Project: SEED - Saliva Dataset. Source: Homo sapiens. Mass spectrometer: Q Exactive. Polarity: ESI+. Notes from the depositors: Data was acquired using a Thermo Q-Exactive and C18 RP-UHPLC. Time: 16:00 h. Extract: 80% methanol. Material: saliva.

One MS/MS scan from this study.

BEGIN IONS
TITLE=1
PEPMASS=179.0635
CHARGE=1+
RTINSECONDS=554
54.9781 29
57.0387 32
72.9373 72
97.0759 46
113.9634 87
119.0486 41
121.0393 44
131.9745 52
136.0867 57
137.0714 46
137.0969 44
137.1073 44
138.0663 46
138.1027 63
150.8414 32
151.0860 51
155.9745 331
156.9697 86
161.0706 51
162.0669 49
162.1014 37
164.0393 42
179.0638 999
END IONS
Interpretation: Unassigned.
